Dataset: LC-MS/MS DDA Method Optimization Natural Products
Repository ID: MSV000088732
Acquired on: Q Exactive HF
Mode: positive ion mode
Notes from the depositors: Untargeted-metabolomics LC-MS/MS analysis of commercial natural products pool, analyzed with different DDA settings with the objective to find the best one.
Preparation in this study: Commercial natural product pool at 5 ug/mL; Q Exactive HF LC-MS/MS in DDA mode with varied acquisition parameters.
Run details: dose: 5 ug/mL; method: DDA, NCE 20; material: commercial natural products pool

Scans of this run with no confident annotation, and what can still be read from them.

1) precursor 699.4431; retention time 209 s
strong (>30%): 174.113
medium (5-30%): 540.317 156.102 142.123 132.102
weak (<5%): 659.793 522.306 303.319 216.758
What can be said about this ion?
[M+H]+ of C36H62N2O11; best candidate, uncertain: COC1C(O)CC(=O)OC(C)CC=CC=CC(OC2CCC(N(C)C)C(C)O2)C(C)CC(CC=O)C1OC1OC(C)C(O)C(N(C)C)C1O. Likely class: Organooxygen compounds. (p = 0.54).
Possible structures for C36H62N2O11 [M+H]+ (probability): COC1C(O)CC(=O)OC(C)CC=CC=CC(OC2CCC(N(C)C)C(C)O2)C(C)CC(CC=O)C1OC1OC(C)C(O)C(N(C)C)C1O, p=0.54; not listed, p=0.46
Peak formulas, by exact mass: 132.102: C6H14NO2+; 142.123: C8H16NO+; 156.102: C8H14NO2+; 174.113: C8H16NO3+; 522.306: C28H44NO8+ loss of C8H19NO3; 540.317: C28H46NO9+ loss of C8H17NO2

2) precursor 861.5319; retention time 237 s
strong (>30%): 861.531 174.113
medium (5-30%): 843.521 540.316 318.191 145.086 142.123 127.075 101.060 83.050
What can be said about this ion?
Ion C43H77N2O15+, likely [M+H]+ of C43H76N2O15; structure open. (p = 0.88).
Possible structures for C43H76N2O15 [M+H]+ (probability): COC(C(O)CC(=O)O)C(OC1OC(C)C(OC2CC(C)(O)C(O)C(C)O2)C(N(C)C)C1O)C(CC=O)CC(C)C(C=CC=CCC(C)O)OC1CCC(N(C)C)C(C)O1 (in silico), p=0.10; COC1C(O)CC(=O)OC(C)CC=CC=CC(OC2CCC(N(C)C)C(C)O2)C(C)CC(C(O)CO)C1OC1OC(C)C(OC2CC(C)(O)C(O)C(C)O2)C(N(C)C)C1O (in silico), p=0.03; not listed, p=0.87
Peak formulas, by exact mass: 83.050: C5H7O+; 101.060: C5H9O2+; 127.075: C7H11O2+; 142.123: C8H16NO+; 145.086: C7H13O3+; 174.113: C8H16NO3+; 318.191: C15H28NO6+; 540.316: C28H46NO9+; 843.521: C43H75N2O14+ loss of H2O; 861.531: precursor

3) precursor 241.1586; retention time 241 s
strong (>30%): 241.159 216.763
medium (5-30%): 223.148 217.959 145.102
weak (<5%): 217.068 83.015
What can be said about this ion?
Composition C17H21O+; not identified further. A better scan would help confirm this.

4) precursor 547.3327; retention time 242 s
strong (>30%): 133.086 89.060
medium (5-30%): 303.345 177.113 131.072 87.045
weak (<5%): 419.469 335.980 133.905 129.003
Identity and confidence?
Likely dodecaethylene glycol, OCCOCCOCCOCCOCCOCCOCCOCCOCCOCCOCCOCCO (C24H50O13, [M+H]+). Likely class: Organooxygen compounds. (p = 0.83).
Possible structures for C24H50O13 [M+H]+ (probability): dodecaethylene glycol, OCCOCCOCCOCCOCCOCCOCCOCCOCCOCCOCCOCCO, p=0.83; not listed, p=0.17
Peak formulas, by exact mass: 87.045: C4H7O2+; 89.060: C4H9O2+ from *CCOCCO; 129.003: CH5O7+; 133.086: C6H13O3+ from *CCOCCOCCO; 177.113: C8H17O4+ from *CCOCCOCCOCCO

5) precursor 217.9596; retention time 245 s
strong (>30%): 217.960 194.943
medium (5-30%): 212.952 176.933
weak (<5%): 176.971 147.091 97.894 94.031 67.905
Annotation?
Likely inorganic or metal-containing ion. (p = 0.80)

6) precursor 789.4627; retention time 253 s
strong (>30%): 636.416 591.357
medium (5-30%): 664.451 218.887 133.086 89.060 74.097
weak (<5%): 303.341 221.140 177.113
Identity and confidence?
Fragments with one fitting formula: 133.086 C6H13O3+, 89.060 C4H9O2+.

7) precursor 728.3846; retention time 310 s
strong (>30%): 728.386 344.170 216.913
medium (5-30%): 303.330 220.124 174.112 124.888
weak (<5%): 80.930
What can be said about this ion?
Composition C36H58NO14+; not identified further. Likely class: Organooxygen compounds. A better scan would help confirm this. (p = 0.96).
Peak formulas, by exact mass: 174.112: C8H16NO3+; 344.170: C16H26NO7+; 728.386: precursor

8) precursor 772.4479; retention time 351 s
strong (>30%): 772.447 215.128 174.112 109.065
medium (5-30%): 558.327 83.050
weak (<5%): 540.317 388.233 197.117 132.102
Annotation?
[M+H]+ of C39H65NO14; a weak lead is Leucomycin A5, CCCC(=O)OC1C(C)OC(OC2C(C)OC(OC3C(CC=O)CC(C)C(O)C=CC=CCC(C)OC(=O)CC(O)C3OC)C(O)C2N(C)C)CC1(C)O or something close to it. Likely class: Organooxygen compounds. (p = 0.53).
Possible structures for C39H65NO14 [M+H]+ (probability): Leucomycin A5, CCCC(=O)OC1C(C)OC(OC2C(C)OC(OC3C(CC=O)CC(C)C(O)C=CC=CCC(C)OC(=O)CC(O)C3OC)C(O)C2N(C)C)CC1(C)O, p=0.34; COC1C(O)CC(=O)OC(C)CC=CC=CC(O)C(C)CC(CC=O)C1OC1OC(C)C(OC2CC(C)(O)C(OC(=O)C(C)C)C(C)O2)C(N(C)C)C1O (in silico), p=0.09; not listed, p=0.57
Peak formulas, by exact mass: 83.050: C5H7O+; 109.065: C7H9O+; 174.112: C8H16NO3+; 215.128: C11H19O4+; 388.233: C19H34NO7+; 540.317: C28H46NO9+; 558.327: C28H48NO10+; 772.447: precursor

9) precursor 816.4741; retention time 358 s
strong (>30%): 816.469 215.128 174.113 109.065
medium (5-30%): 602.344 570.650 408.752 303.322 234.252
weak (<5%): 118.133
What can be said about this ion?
Ion C41H70NO15+, likely [M+H]+ of C41H69NO15; structure open. Likely class: Carboxylic acids and derivatives. (p = 0.86).
Possible structures for C41H69NO15 [M+H]+ (probability): CCCC(=O)OC1C(C)OC(OC2C(C)OC(OC3C(CCO)CC(C)C(O)C=CC=CCC(C)OC(=O)CC(OC(C)=O)C3OC)C(O)C2N(C)C)CC1(C)O (in silico), p=0.13; COC1C(OC(C)=O)CC(=O)OC(C)CC=CC=CC(O)C(C)CC(CCO)C1OC1OC(C)C(OC2CC(C)(O)C(OC(=O)C(C)C)C(C)O2)C(N(C)C)C1O (in silico), p=0.05; not listed, p=0.82
Peak formulas, by exact mass: 109.065: C7H9O+; 174.113: C8H16NO3+; 215.128: C11H19O4+; 816.469: precursor

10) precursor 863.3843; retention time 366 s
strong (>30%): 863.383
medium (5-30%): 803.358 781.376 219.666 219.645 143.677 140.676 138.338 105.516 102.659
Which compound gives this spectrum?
Tentative composition C46H56N4NaO11+. Another ion of the same compound would help confirm this.

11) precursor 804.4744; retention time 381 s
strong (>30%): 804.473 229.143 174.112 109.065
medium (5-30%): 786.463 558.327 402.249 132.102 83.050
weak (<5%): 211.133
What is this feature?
[M+H]+ of C40H69NO15; a weak lead is COC1C(OC(C)=O)CC(=O)OC(C)CC=CC(O)C(C)CC(CCO)C1OC1OC(C)C(OC2CC(C)(O)C(OC(=O)CC(C)C)C(C)O2)C(N(C)C)C1O or something close to it. (p = 0.51).
Possible structures for C40H69NO15 [M+H]+ (probability): COC1C(OC(C)=O)CC(=O)OC(C)CC=CC(O)C(C)CC(CCO)C1OC1OC(C)C(OC2CC(C)(O)C(OC(=O)CC(C)C)C(C)O2)C(N(C)C)C1O, p=0.17; not listed, p=0.83
Peak formulas, by exact mass: 83.050: C5H7O+; 109.065: C7H9O+; 132.102: C6H14NO2+; 174.112: C8H16NO3+; 229.143: C12H21O4+; 402.249: C20H36NO7+; 558.327: C28H48NO10+; 786.463: C40H68NO14+ loss of H2O; 804.473: precursor

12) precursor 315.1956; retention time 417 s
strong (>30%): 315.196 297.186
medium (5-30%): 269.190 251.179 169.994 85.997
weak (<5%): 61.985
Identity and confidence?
Ion C20H27O3+, likely [M+H]+ of C20H26O3; structure open. (p = 0.78).
Possible structures for C20H28O4 [M+H-H2O]+ (probability): CC(C)(O)c1ccc2c(c1)C(O)CC1C(C)(C(=O)O)CCCC21C, p=0.14; not listed, p=0.86
Peak formulas, by exact mass: 251.179: C19H23+ loss of CH2O2 + H2O; 269.190: C19H25O+ loss of CH2O2; 297.186: C20H25O2+ loss of H2O; 315.196: precursor

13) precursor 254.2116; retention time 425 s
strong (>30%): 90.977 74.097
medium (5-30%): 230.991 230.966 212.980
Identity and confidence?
Tentative composition C15H28NO2+. (p = 0.62).
Peak formulas, by exact mass: 74.097: C4H12N+ loss of C11H16O2

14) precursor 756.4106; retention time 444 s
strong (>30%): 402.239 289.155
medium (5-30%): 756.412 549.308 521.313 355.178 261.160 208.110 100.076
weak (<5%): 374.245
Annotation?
[M+H]+ of C40H58ClN5O7; a weak lead is CC(C)CC(NC(=O)C(CCc1ccccc1)NC(=O)CN1CCOCC1)C(=O)NC(Cc1ccccc1)C(=O)NC(CC(C)C)C(=O)C(C)(O)CCl or something close to it. Likely class: Carboxylic acids and derivatives. (p = 0.52).
Possible structures for C40H58ClN5O7 [M+H]+ (probability): CC(C)CC(NC(=O)C(CCc1ccccc1)NC(=O)CN1CCOCC1)C(=O)NC(Cc1ccccc1)C(=O)NC(CC(C)C)C(=O)C(C)(O)CCl, p=0.24; CC(C)CC(NC(=O)C(CCc1ccccc1)NC(=O)CN1CCOCC1)C(=O)NC(Cc1ccccc1)C(=O)NC(CC(C)C)C(=O)C(C)(Cl)CO, p=0.23; not listed, p=0.53
Peak formulas, by exact mass: 100.076: C5H10NO+; 208.110: C9H19ClNO2+; 261.160: C15H21N2O2+; 289.155: C16H21N2O3+; 355.178: C18H28ClN2O3+; 402.239: C22H32N3O4+; 756.412: precursor

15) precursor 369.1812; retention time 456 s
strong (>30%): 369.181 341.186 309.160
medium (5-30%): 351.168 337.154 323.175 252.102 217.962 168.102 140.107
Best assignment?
Ion C21H25N2O4+, likely [M+H]+ of C21H24N2O4; structure open. (p = 0.89).
Peak formulas, by exact mass: 140.107: C8H14NO+; 168.102: C9H14NO2+; 252.102: C16H14NO2+ loss of C5H11NO2; 309.160: C19H21N2O2+ loss of C2H4O2; 323.175: C20H23N2O2+ loss of CH2O2; 341.186: C20H25N2O3+ loss of CO; 369.181: precursor
